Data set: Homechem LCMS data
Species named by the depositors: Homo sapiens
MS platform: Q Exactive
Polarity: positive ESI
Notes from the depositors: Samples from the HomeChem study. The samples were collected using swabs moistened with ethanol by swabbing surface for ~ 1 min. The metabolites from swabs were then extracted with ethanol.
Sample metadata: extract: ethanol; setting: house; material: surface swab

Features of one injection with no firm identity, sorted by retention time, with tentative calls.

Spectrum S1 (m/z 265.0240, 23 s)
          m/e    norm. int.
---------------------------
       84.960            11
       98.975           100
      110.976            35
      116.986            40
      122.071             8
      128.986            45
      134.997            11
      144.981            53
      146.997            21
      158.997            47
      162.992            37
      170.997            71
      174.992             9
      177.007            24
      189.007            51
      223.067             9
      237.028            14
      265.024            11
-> Probably not a sample metabolite as such: calcium adduct ion, CaC7H13O8+. Confidence 0.97.

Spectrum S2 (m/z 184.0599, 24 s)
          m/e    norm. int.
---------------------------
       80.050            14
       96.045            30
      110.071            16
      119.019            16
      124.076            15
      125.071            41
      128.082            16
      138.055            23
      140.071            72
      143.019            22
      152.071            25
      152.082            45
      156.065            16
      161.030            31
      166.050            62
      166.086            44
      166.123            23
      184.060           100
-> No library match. No formula scored well. Precursor loses H2O to 166.050, CO to 156.065, CO2 to 140.071, CH2O2 to 138.055. Fragments with one fitting formula: 152.071 C8H10NO2+, 140.071 C7H10NO2+, 138.055 C7H8NO2+, 124.076 C7H10NO+, 110.071 C5H8N3+, 96.045 C5H6NO+, 80.050 C5H6N+.

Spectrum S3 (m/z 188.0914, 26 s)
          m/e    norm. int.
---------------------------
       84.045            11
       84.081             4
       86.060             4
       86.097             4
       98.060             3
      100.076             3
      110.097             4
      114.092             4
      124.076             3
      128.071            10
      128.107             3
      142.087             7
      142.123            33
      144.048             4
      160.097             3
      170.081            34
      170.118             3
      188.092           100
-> Best ion formula, uncertain: C8H14NO4+. Confidence 0.79.
Annotated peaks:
- 84.045 = C4H6NO+
- 84.081 = C5H10N+
- 86.060 = C4H8NO+
- 86.097 = C5H12N+
- 98.060 = C5H8NO+ loss of C3H6O3
- 100.076 = C5H10NO+ loss of C3H4O3
- 110.097 = C7H12N+ loss of CH2O4
- 114.092 = C6H12NO+ loss of C2H2O3
- 124.076 = C7H10NO+ loss of CH2O2 + H2O
- 128.071 = C6H10NO2+ loss of C2H4O2
- 142.087 = C7H12NO2+ loss of CH2O2
- 160.097 = C7H14NO3+ loss of CO
- 170.081 = C8H12NO3+ loss of H2O
- 188.092 = C8H14NO4+ (precursor)

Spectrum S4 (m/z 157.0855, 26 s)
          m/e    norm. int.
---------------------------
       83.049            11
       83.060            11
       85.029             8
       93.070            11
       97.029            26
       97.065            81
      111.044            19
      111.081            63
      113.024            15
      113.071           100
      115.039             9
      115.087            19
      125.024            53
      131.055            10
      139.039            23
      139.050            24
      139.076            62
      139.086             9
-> Best ion formula, uncertain: C8H13O3+. A better scan would help confirm this. Confidence 0.86.
Annotated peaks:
- 83.049 = C5H7O+ loss of C3H6O2
- 85.029 = C4H5O2+ loss of C4H8O
- 93.070 = C7H9+ loss of CH2O2 + H2O
- 97.029 = C5H5O2+ loss of C3H8O
- 97.065 = C6H9O+ loss of C2H4O2
- 111.044 = C6H7O2+ loss of C2H6O
- 111.081 = C7H11O+ loss of CH2O2
- 113.024 = C5H5O3+ loss of C3H8
- 115.039 = C5H7O3+ loss of C3H6
- 139.076 = C8H11O2+ loss of H2O

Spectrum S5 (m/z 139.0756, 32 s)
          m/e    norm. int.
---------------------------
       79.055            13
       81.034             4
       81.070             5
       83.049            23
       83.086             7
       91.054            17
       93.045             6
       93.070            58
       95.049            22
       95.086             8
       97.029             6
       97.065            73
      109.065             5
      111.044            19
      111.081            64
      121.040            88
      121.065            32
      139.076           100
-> Ion formula C8H11O2+; adduct and structure open. Confidence 1.00.
Annotated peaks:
- 79.055 = C6H7+ loss of C2H4O2
- 81.034 = C5H5O+ loss of C3H6O
- 81.070 = C6H9+ loss of C2H2O2
- 83.049 = C5H7O+ loss of C3H4O
- 83.086 = C6H11+ loss of C2O2
- 91.054 = C7H7+ loss of CH4O2
- 93.070 = C7H9+ loss of CH2O2
- 95.049 = C6H7O+ loss of C2H4O
- 95.086 = C7H11+ loss of CO2
- 97.029 = C5H5O2+ loss of C3H6
- 97.065 = C6H9O+ loss of C2H2O
- 109.065 = C7H9O+ loss of CH2O
- 111.044 = C6H7O2+ loss of C2H4
- 111.081 = C7H11O+ loss of CO
- 121.065 = C8H9O+ loss of H2O
- 139.076 = C8H11O2+ (precursor)

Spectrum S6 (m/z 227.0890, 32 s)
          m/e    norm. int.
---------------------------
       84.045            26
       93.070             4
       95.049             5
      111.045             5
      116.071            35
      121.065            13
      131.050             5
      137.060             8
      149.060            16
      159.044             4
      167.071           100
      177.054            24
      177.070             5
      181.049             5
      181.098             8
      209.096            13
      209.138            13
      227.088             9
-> Best ion formula, uncertain: C9H16NaO5+. Confidence 0.56.
Annotated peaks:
- 93.070 = C7H9+
- 95.049 = C6H7O+
- 111.045 = C6H7O2+
- 121.065 = C8H9O+
- 131.050 = C9H7O+ loss of H9NaO4
- 137.060 = C8H9O2+ loss of CH7NaO3
- 149.060 = C9H9O2+ loss of H7NaO3
- 167.071 = C9H11O3+ loss of H5NaO2
- 227.088 = C9H16NaO5+ (precursor)

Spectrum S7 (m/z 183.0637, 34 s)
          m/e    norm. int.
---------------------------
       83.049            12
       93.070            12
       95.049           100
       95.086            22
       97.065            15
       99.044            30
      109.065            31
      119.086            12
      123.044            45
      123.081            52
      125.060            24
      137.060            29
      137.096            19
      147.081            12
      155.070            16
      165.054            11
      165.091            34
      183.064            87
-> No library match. No formula scored well. Fragments with one fitting formula: 155.070 C8H11O3+, 137.060 C8H9O2+, 125.060 C7H9O2+, 123.081 C8H11O+, 123.044 C7H7O2+, 109.065 C7H9O+, 99.044 C5H7O2+, 97.065 C6H9O+, 95.086 C7H11+, 95.049 C6H7O+, 93.070 C7H9+, 83.049 C5H7O+.

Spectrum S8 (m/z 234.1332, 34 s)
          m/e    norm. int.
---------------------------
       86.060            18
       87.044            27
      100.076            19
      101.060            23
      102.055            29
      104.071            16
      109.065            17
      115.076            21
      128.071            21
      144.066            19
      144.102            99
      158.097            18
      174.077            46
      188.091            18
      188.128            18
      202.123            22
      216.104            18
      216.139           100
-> C10H20NO5+; most likely C10H19NO5 as [M+H]+. No structure assigned. A better scan would help confirm this. Confidence 0.72.
Annotated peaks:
- 86.060 = C4H8NO+
- 87.044 = C4H7O2+
- 100.076 = C5H10NO+
- 101.060 = C5H9O2+
- 102.055 = C4H8NO2+
- 104.071 = C4H10NO2+
- 109.065 = C7H9O+
- 115.076 = C6H11O2+
- 128.071 = C6H10NO2+
- 144.066 = C6H10NO3+ loss of C4H10O2
- 144.102 = C7H14NO2+ loss of C3H6O3
- 174.077 = C7H12NO4+ loss of C3H8O
- 188.091 = C8H14NO4+ loss of C2H6O
- 188.128 = C9H18NO3+ loss of CH2O2
Candidates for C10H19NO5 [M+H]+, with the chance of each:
- Hopantenic acid, CC(C)(CO)C(O)C(=O)NCCCC(=O)O (8%)
- CC(O)C(NC(=O)CCCCCO)C(=O)O (in silico) (4%)
- something else (88%)

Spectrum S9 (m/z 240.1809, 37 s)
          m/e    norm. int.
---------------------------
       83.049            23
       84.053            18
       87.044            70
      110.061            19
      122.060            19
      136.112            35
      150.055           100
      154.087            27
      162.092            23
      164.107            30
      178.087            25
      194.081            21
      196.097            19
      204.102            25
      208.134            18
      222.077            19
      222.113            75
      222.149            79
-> Ion formula C10H26NO5+; adduct and structure open. A better scan would help confirm this.

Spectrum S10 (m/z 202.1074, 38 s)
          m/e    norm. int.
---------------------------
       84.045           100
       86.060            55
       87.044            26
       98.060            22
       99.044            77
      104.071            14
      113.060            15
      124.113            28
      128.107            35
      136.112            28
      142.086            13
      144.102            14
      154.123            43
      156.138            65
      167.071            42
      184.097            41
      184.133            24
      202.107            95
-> Best ion formula, uncertain: C9H16NO4+. Confidence 0.56.
Annotated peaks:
- 84.045 = C4H6NO+
- 86.060 = C4H8NO+
- 87.044 = C4H7O2+
- 98.060 = C5H8NO+
- 99.044 = C5H7O2+
- 104.071 = C4H10NO2+ loss of C5H6O2
- 113.060 = C6H9O2+ loss of C3H7NO2
- 124.113 = C8H14N+ loss of CH2O4
- 128.107 = C7H14NO+ loss of C2H2O3
- 142.086 = C7H12NO2+ loss of C2H4O2
- 144.102 = C7H14NO2+ loss of C2H2O2
- 167.071 = C9H11O3+ loss of H2O + NH3
- 184.097 = C9H14NO3+ loss of H2O
- 202.107 = C9H16NO4+ (precursor)
Candidates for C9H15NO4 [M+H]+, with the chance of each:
- 4-(4-oxopentanoylamino)butanoic acid, CC(=O)CCC(=O)NCCCC(=O)O (38%)
- something else (62%)

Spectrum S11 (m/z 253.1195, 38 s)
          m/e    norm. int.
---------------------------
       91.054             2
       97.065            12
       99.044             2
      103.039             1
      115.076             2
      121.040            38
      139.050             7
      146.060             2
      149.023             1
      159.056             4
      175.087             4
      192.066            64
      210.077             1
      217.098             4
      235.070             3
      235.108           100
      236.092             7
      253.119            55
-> C12H17N2O4+; most likely C12H16N2O4 as [M+H]+. No structure assigned. A better scan would help confirm this. Confidence 0.83.
Annotated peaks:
- 97.065 = C6H9O+
- 121.040 = C6H5N2O+
- 139.050 = C6H7N2O2+
- 175.087 = C10H11N2O+ loss of C2H6O3
- 192.066 = C10H10NO3+ loss of C2H7NO
- 217.098 = C12H13N2O2+ loss of 2 H2O
- 235.108 = C12H15N2O3+ loss of H2O
- 236.092 = C12H14NO4+ loss of NH3
- 253.119 = C12H17N2O4+ (precursor)

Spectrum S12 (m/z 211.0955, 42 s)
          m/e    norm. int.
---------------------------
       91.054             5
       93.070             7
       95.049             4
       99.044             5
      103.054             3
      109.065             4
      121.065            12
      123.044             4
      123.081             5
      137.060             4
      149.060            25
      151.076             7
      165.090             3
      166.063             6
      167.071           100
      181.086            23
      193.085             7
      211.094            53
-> Best ion formula, uncertain: C9H16NaO4+. The call may need more than this one scan.

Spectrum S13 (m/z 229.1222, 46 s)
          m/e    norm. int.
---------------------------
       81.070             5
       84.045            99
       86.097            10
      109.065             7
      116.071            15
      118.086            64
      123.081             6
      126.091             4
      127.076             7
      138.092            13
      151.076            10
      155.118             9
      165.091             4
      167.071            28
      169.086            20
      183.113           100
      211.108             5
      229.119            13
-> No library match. No formula scored well. Precursor loses C6H6 to 151.076. Fragments with one fitting formula: 151.076 C9H11O2+, 123.081 C8H11O+, 109.065 C7H9O+, 86.097 C5H12N+, 81.070 C6H9+.

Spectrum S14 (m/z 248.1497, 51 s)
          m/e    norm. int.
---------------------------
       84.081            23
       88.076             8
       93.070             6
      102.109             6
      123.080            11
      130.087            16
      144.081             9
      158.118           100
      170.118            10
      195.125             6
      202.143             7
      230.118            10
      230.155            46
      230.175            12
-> Best ion formula, uncertain: C11H22NO5+. A better scan would help confirm this. Confidence 0.80.
Annotated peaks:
- 84.081 = C5H10N+
- 88.076 = C4H10NO+
- 93.070 = C7H9+
- 123.080 = C8H11O+
- 130.087 = C6H12NO2+
- 144.081 = C10H10N+
- 158.118 = C8H16NO2+ loss of C3H6O3
- 170.118 = C9H16NO2+ loss of C2H6O3

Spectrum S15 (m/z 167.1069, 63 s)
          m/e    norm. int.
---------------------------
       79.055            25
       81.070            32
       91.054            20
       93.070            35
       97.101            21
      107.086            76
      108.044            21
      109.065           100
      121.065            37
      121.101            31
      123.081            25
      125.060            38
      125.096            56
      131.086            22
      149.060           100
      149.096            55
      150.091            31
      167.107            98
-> C10H15O2+; most likely C10H14O2 as [M+H]+. No structure assigned. Confidence 0.84.
Annotated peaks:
- 79.055 = C6H7+ loss of C4H8O2
- 81.070 = C6H9+ loss of C4H6O2
- 91.054 = C7H7+ loss of C3H8O2
- 93.070 = C7H9+ loss of C3H6O2
- 97.101 = C7H13+ loss of C3H2O2
- 107.086 = C8H11+ loss of C2H4O2
- 109.065 = C7H9O+ loss of C3H6O
- 121.065 = C8H9O+ loss of C2H6O
- 121.101 = C9H13+ loss of CH2O2
- 123.081 = C8H11O+ loss of C2H4O
- 125.060 = C7H9O2+ loss of C3H6
- 125.096 = C8H13O+ loss of C2H2O
- 131.086 = C10H11+ loss of 2 H2O
- 149.096 = C10H13O+ loss of H2O
- 167.107 = C10H15O2+ (precursor)

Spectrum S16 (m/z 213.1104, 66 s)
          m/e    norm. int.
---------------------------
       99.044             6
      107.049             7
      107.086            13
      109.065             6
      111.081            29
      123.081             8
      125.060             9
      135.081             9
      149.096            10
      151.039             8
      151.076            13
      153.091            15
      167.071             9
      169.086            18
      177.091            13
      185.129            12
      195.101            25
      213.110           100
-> C9H18NaO4+; most likely C9H18O4 as [M+Na]+. No structure assigned. A better scan would help confirm this. Confidence 0.74.
Annotated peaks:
- 99.044 = C5H7O2+
- 107.049 = C7H7O+
- 107.086 = C8H11+
- 109.065 = C7H9O+
- 111.081 = C7H11O+
- 123.081 = C8H11O+ loss of CH7NaO3
- 125.060 = C7H9O2+ loss of C2H9NaO2
- 135.081 = C9H11O+ loss of H7NaO3
- 153.091 = C9H13O2+ loss of H5NaO2
- 213.110 = C9H18NaO4+ (precursor)

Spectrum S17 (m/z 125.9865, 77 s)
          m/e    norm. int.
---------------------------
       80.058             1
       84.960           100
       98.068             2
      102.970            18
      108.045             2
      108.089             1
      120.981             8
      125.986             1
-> Probably not a sample metabolite as such: calcium adduct ion, CaC3H4NO2+. Confidence 0.65.

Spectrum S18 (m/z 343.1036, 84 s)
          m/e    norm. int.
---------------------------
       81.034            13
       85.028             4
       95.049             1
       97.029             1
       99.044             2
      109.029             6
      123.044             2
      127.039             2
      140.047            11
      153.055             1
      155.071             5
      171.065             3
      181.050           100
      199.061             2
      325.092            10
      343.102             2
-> [M+H-H2O]+ of C15H20O10; a weak lead is COc1cc(C(=O)OCC2OC(O)C(O)C(O)C2O)cc(OC)c1O or something close to it. Class: Tannins. Confidence 0.59.
Annotated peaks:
- 81.034 = C5H5O+
- 85.028 = C4H5O2+
- 109.029 = C6H5O2+
- 140.047 = C7H8O3+•
- 155.071 = C8H11O3+
- 181.050 = C9H9O4+
- 325.092 = C15H17O8+ loss of H2O
- 343.102 = C15H19O9+ (precursor)
Candidates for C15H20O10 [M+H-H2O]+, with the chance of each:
- COc1cc(C(=O)OCC2OC(O)C(O)C(O)C2O)cc(OC)c1O (59%)
- Benzoic acid + 1O, 2MeO, O-Hex, COc1cc(C(=O)OC2OC(CO)C(O)C(O)C2O)cc(OC)c1O (5%)
- something else (36%)

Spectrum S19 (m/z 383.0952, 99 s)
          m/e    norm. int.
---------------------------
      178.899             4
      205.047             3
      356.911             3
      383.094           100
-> Best ion formula, uncertain: C15H20NaO10+. A better scan would help confirm this.

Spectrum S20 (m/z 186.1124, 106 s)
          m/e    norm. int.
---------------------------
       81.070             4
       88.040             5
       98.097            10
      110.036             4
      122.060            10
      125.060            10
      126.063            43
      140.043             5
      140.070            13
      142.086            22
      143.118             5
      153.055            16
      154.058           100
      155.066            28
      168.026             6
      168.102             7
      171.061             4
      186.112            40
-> Best ion formula, uncertain: C9H16NO3+. A better scan would help confirm this. Much of the strong signal is not assigned to this ion.

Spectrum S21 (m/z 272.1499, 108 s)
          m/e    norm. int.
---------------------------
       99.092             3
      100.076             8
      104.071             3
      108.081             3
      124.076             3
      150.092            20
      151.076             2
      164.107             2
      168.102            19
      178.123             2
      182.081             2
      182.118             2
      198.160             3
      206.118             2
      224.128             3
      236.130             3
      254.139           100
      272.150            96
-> [M+H]+ of C13H21NO5; best candidate, uncertain: CC1(C)CC(=O)C(C=NC(CO)(CO)CO)=C(O)C1. Confidence 0.55.
Annotated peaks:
- 100.076 = C5H10NO+
- 150.092 = C9H12NO+
- 168.102 = C9H14NO2+
- 254.139 = C13H20NO4+ loss of H2O
- 272.150 = C13H22NO5+ (precursor)
Candidates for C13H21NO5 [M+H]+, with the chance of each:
- CC1(C)CC(=O)C(C=NC(CO)(CO)CO)=C(O)C1 (55%)
- something else (45%)

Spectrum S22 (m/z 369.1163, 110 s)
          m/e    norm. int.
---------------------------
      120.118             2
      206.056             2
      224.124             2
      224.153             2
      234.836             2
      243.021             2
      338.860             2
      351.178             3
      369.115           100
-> Best ion formula, uncertain: C15H22NaO9+. A better scan would help confirm this.

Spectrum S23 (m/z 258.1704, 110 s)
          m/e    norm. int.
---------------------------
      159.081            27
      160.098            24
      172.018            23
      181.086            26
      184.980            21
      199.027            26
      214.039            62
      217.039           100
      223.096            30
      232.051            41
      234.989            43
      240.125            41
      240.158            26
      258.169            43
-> Ion formula C13H24NO4+; adduct and structure open. A better scan would help confirm this.

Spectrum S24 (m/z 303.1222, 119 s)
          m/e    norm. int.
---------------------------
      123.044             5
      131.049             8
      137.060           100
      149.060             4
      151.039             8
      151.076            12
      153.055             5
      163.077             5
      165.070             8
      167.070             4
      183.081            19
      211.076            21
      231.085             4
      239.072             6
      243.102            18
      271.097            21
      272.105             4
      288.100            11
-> Best ion formula, uncertain: C17H19O5+. A better scan would help confirm this. Confidence 0.72.
Annotated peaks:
- 123.044 = C7H7O2+
- 131.049 = C9H7O+
- 137.060 = C8H9O2+
- 149.060 = C9H9O2+
- 151.039 = C8H7O3+
- 151.076 = C9H11O2+
- 153.055 = C8H9O3+
- 163.077 = C10H11O2+
- 165.070 = C13H9+
- 167.070 = C9H11O3+
- 183.081 = C13H11O+
- 211.076 = C14H11O2+ loss of C3H8O3
- 239.072 = C15H11O3+ loss of C2H8O2
- 243.102 = C15H15O3+ loss of C2H4O2
- 271.097 = C16H15O4+ loss of CH4O
- 288.100 = C16H16O5+•

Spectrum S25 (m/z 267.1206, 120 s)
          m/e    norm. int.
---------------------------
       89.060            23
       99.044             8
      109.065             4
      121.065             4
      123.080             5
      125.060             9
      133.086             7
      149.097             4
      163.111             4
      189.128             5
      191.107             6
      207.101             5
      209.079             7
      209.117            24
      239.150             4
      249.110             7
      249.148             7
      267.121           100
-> C12H20NaO5+; most likely C12H20O5 as [M+Na]+. No structure assigned. Confidence 0.80.
Annotated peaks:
- 89.060 = C4H9O2+
- 99.044 = C5H7O2+
- 109.065 = C7H9O+
- 121.065 = C8H9O+
- 123.080 = C8H11O+
- 125.060 = C7H9O2+
- 133.086 = C6H13O3+
- 149.097 = C10H13O+
- 163.111 = C11H15O+
- 191.107 = C12H15O2+ loss of H5NaO3
- 209.079 = C9H14NaO4+ loss of C3H6O
- 209.117 = C12H17O3+ loss of H3NaO2
- 249.110 = C12H18NaO4+ loss of H2O
- 267.121 = C12H20NaO5+ (precursor)
